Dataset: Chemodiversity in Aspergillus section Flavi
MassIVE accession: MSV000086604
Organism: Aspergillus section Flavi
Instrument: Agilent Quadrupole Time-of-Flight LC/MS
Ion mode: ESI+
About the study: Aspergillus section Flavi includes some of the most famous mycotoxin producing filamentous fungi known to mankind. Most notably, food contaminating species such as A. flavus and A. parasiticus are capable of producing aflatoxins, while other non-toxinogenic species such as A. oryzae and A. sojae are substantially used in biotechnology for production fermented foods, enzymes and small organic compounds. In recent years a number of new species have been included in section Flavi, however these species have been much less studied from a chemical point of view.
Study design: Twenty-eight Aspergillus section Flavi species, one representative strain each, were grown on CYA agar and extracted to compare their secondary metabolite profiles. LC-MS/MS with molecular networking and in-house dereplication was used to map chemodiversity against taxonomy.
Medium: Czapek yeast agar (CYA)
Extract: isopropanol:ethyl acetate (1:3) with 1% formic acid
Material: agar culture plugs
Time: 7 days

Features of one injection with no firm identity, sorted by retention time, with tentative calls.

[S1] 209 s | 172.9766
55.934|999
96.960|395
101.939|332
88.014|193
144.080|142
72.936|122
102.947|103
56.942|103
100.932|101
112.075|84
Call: Likely inorganic or metal-containing ion. (p = 0.80)

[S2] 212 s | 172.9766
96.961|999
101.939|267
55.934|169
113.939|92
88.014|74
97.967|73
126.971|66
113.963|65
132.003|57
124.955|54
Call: Likely inorganic or metal-containing ion. (p = 0.80)

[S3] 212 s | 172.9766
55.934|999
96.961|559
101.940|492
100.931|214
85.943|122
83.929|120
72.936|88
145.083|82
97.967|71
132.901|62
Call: Likely inorganic or metal-containing ion. (p = 0.80)

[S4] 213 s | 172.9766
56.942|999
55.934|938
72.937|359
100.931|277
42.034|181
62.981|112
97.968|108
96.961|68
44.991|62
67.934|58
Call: Likely inorganic or metal-containing ion. (p = 0.80)

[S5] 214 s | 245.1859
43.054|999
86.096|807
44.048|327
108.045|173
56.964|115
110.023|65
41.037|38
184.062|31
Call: Tentatively Leucylleucine, CC(C)CC(N)C(=O)NC(CC(C)C)C(=O)O or a related isomer (C12H24N2O3, [M+H]+). (p = 0.68).
Peak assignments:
  43.054 = C3H7+
  44.048 = C2H6N+
  86.096 = C5H12N+
  108.045 = C6H6NO+
  110.023 = C5H4NO2+
Chance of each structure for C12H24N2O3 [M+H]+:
  68% Leucylleucine, CC(C)CC(N)C(=O)NC(CC(C)C)C(=O)O
  4% H-Leu-Ile-OH, CCC(C)C(NC(=O)C(N)CC(C)C)C(=O)O
  28% none of these

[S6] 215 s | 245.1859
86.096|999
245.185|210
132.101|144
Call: Tentatively H-Leu-Ile-OH, CCC(C)C(NC(=O)C(N)CC(C)C)C(=O)O or a related isomer (C12H24N2O3, [M+H]+). Class: Carboxylic acids and derivatives. (p = 0.52).
Peak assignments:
  86.096 = C5H12N+
  132.101 = C6H14NO2+
  245.185 = C12H25N2O3+ precursor
Chance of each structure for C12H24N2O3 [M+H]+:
  6% Isoleucylisoleucine, CCC(C)C(N)C(=O)NC(C(=O)O)C(C)CC
  5% Leucylleucine, CC(C)CC(N)C(=O)NC(CC(C)C)C(=O)O
  5% H-Leu-Ile-OH, CCC(C)C(NC(=O)C(N)CC(C)C)C(=O)O
  4% H-Ile-Leu-OH, CCC(C)C(N)C(=O)NC(CC(C)C)C(=O)O
  80% none of these

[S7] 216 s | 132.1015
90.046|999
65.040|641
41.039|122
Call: Ion formula C6H14NO2+; adduct and structure open. A better scan would help confirm this. Much of the strong signal is not assigned to this ion.

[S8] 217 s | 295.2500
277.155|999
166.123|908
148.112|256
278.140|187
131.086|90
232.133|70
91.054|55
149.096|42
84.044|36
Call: Low-mass fragments fit 166.123 C10H16NO+, 148.112 C10H14N+, 91.054 C7H7+. No formula scored well. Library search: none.

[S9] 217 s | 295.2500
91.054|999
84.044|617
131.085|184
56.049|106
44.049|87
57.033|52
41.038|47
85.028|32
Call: Low-mass fragments fit 91.054 C7H7+, 84.044 C4H6NO+, 57.033 C3H5O+, 56.049 C3H6N+, 44.049 C2H6N+. Possible markers: 91.054 (benzyl or tropylium), 84.044 (glutamate or glutamine fragment). No formula scored well. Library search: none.

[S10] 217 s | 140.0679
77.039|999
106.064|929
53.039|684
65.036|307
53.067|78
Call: Tentative composition C5H11NNaO2+. A better scan would help confirm this. Much of the strong signal is not assigned to this ion.

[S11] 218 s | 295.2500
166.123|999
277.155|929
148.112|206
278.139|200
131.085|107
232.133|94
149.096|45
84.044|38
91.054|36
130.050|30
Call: Low-mass fragments fit 166.123 C10H16NO+, 148.112 C10H14N+. No formula scored well. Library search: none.

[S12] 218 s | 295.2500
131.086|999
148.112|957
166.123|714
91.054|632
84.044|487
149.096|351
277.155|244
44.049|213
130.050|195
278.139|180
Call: Low-mass fragments fit 166.123 C10H16NO+, 148.112 C10H14N+, 91.054 C7H7+, 84.044 C4H6NO+, 44.049 C2H6N+. Possible markers: 91.054 (benzyl or tropylium), 84.044 (glutamate or glutamine fragment). No formula scored well. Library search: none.

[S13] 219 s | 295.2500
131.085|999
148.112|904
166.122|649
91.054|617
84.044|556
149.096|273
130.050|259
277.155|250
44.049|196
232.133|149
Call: Low-mass fragments fit 148.112 C10H14N+, 91.054 C7H7+, 84.044 C4H6NO+, 44.049 C2H6N+. Possible markers: 91.054 (benzyl or tropylium), 84.044 (glutamate or glutamine fragment). No formula scored well. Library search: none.

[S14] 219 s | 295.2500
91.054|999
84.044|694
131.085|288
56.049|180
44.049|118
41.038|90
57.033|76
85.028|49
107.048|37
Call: Low-mass fragments fit 91.054 C7H7+, 84.044 C4H6NO+, 57.033 C3H5O+, 56.049 C3H6N+, 44.049 C2H6N+, 41.038 C3H5+. Possible markers: 91.054 (benzyl or tropylium), 84.044 (glutamate or glutamine fragment). No formula scored well. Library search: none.

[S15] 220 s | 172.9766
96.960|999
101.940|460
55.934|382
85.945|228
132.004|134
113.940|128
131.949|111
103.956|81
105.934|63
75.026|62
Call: Likely inorganic or metal-containing ion. (p = 0.80)

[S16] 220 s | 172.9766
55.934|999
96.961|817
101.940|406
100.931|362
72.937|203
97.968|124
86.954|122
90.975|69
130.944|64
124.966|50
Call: Likely inorganic or metal-containing ion. (p = 0.80)

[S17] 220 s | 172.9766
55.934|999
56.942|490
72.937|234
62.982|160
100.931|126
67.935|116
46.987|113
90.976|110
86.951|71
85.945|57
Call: Likely inorganic or metal-containing ion. (p = 0.80)

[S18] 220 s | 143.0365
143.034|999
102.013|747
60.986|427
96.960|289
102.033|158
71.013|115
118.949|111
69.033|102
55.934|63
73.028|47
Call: Low-mass fragments fit 102.033 C7H4N+. No formula scored well. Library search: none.

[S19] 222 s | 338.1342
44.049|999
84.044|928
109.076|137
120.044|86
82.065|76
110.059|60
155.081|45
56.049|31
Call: Tentative composition C15H20N3O6+. Class: Carboxylic acids and derivatives. (p = 0.65).
Peak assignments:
  44.049 = C2H6N+
  82.065 = C5H8N+
  84.044 = C4H6NO+
  109.076 = C6H9N2+
  120.044 = C7H6NO+
  155.081 = C7H11N2O2+
Chance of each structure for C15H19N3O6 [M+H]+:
  14% CC(NC(CCC(N)=O)C(=O)O)C(=O)Nc1ccccc1C(=O)O
  3% CC(NC(=O)CCC(N)C(=O)O)C(=O)Nc1ccccc1C(=O)O (in silico)
  83% none of these

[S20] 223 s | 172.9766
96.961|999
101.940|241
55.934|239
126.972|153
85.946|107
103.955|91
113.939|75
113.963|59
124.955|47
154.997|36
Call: Likely inorganic or metal-containing ion. (p = 0.80)

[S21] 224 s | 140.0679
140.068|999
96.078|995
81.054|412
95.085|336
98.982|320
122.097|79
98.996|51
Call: Likely formula C5H11NO2 ([M+Na]+, ion C5H11NNaO2+). A better scan would help confirm this. (p = 0.71).
Peak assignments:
  96.078 = C4H11NNa+ loss of CO2
  140.068 = C5H11NNaO2+ precursor

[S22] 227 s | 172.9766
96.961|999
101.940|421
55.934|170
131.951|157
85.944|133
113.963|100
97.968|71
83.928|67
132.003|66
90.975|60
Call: Likely inorganic or metal-containing ion. (p = 0.80)

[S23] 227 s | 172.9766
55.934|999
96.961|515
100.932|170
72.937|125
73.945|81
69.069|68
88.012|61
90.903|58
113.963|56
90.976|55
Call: Likely inorganic or metal-containing ion. (p = 0.80)

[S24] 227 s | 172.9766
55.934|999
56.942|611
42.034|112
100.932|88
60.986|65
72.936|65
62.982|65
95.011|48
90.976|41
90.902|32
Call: Likely inorganic or metal-containing ion. (p = 0.80)

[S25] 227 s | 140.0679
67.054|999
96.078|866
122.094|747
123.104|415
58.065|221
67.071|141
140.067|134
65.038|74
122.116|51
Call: Tentative composition C5H11NNaO2+. A better scan would help confirm this. (p = 0.79).
Peak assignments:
  58.065 = C3H8N+ loss of C2H3NaO2
  65.038 = C5H5+ loss of H6NNaO2
  67.054 = C5H7+ loss of H4NNaO2
  96.078 = C4H11NNa+ loss of CO2
  140.067 = C5H11NNaO2+ precursor

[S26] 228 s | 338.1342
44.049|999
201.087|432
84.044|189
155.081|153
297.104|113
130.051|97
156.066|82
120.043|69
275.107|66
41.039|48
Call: Tentative composition C15H20N3O6+. Class: Carboxylic acids and derivatives. (p = 0.65).
Peak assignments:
  41.039 = C3H5+
  44.049 = C2H6N+
  84.044 = C4H6NO+
  130.051 = C5H8NO3+
  155.081 = C7H11N2O2+
  156.066 = C7H10NO3+
  201.087 = C8H13N2O4+
Chance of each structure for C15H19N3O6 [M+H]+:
  14% CC(NC(CCC(N)=O)C(=O)O)C(=O)Nc1ccccc1C(=O)O
  3% CC(NC(=O)CCC(N)C(=O)O)C(=O)Nc1ccccc1C(=O)O (in silico)
  83% none of these

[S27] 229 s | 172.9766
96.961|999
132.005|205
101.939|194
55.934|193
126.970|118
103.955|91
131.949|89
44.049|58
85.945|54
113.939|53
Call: Likely inorganic or metal-containing ion. (p = 0.80)

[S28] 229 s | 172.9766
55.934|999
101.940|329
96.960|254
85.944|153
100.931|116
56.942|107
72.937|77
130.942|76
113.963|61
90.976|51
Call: Likely inorganic or metal-containing ion. (p = 0.80)

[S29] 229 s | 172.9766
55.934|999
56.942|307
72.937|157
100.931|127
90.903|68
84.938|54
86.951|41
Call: Likely inorganic or metal-containing ion. (p = 0.80)

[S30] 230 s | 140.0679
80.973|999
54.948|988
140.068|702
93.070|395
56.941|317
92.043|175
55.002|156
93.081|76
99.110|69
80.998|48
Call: Tentative composition C5H11NNaO2+. A better scan would help confirm this. Much of the strong signal is not assigned to this ion.

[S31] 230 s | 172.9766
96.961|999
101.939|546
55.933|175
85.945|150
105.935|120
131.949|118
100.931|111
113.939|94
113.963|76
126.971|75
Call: Likely inorganic or metal-containing ion. (p = 0.80)

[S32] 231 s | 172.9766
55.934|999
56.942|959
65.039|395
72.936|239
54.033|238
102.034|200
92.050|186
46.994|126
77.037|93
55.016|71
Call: Reads as iron adduct ion (FeC4H7NO3+). (p = 0.76)

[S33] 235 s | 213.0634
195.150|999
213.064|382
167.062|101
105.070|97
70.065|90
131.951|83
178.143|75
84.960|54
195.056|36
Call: Ion formula C10H10N2NaO2+; adduct and structure open. This ion alone may not settle the call. Much of the strong signal is not assigned to this ion.

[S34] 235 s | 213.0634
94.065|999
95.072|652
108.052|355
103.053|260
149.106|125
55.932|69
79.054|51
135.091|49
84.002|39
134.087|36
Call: Likely 2-[(1S)-1-hydroxyethyl]-1H-quinazolin-4-one, CC(O)c1nc(O)c2ccccc2n1 (C10H10N2O2, [M+Na]+). Class: Diazanaphthalenes. This ion alone may not settle the call. (p = 0.80).
Peak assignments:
  79.054 = C6H7+
  94.065 = C6H8N+
  103.053 = C8H7+
